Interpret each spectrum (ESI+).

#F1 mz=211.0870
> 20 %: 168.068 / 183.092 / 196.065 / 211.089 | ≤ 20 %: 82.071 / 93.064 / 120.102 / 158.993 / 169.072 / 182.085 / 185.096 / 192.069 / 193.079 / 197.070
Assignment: [M+H]+ of C13H10N2O; best candidate, uncertain: Pyocyanin, C[n+]1c2ccccc2nc2c([O-])cccc21. The call may need more than this one scan. Eluted at 2.4 min.
Ranked candidates for C13H10N2O [M+H]+: Pyocyanin, C[n+]1c2ccccc2nc2c([O-])cccc21, p=61%; none of these, p=39%
Fragment ions: 168.068 = C11H8N2+•; 183.092 = C12H11N2+

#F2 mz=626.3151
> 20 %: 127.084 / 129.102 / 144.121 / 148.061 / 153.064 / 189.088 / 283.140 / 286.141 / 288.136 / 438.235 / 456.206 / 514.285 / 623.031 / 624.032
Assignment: Ion formula probably C27H44N7O10+. The call may need more than this one scan. Eluted at 2.7 min.
Ranked candidates for C27H43N7O10 [M+H]+: CC(C)C(N)C(=O)NCC(=O)N1CCCC1C(=O)N1CC(O)CC1C(=O)NCC(=O)N1CCCC1C(=O)NC(CO)C(=O)O (in silico), p=10%; none of these, p=90%
Fragment ions: 129.102 = C6H13N2O+

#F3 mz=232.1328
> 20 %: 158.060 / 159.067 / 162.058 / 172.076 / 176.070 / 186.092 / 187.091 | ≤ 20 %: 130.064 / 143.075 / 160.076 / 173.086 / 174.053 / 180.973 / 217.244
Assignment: Ion C14H18NO2+, likely [M+H]+ of C14H17NO2; structure open. Eluted at 4.4 min.

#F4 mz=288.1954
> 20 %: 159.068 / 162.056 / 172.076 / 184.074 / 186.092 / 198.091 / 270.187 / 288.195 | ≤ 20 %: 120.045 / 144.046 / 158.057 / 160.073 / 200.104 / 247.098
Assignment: The ion is C18H26NO2+. Eluted at 5.0 min.

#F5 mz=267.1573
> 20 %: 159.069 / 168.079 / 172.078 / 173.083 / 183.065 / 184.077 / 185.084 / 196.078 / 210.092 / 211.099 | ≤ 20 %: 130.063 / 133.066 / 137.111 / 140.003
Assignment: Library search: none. No confident formula. Eluted at 5.1 min.

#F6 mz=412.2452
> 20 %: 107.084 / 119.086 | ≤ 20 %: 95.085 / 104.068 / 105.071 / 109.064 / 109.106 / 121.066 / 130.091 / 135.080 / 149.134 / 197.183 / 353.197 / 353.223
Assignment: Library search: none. No confident formula. Low-mass fragments fit 119.086 C9H11+, 105.071 C8H9+, 95.085 C7H11+. Eluted at 5.3 min.

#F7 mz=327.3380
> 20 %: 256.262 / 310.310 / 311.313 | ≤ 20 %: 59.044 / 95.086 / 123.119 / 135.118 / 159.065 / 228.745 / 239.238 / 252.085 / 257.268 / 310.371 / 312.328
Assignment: Ion C20H43N2O+, likely [M+H]+ of C20H42N2O; structure open. Eluted at 6.1 min.
Ranked candidates for C20H42N2O [M+H]+: palmitoylputrescine, CCCCCCCCCCCCCCCC(=O)NCCCCN, p=15%; N-(2-aminoethyl)octadecanamide, CCCCCCCCCCCCCCCCCC(=O)NCCN, p=7%; none of these, p=78%
Fragment ions: 95.086 = C7H11+; 239.238 = C16H31O+; 256.262 = C16H34NO+; 310.310 = C20H40NO+

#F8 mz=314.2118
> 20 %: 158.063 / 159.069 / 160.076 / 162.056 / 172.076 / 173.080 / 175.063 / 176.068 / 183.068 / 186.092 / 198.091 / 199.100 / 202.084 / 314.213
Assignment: Ion C20H28NO2+, likely [M+H]+ of C20H27NO2; structure open. Eluted at 6.1 min.

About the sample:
Study organism: Pseudomonas aeruginosa group
MS platform: maXis
Setting: pH 7.5
Material: sputum culture in artificial CF medium
Health: cystic fibrosis
Dataset: WinCF pH Experiments
Tags: cystic fibrosis
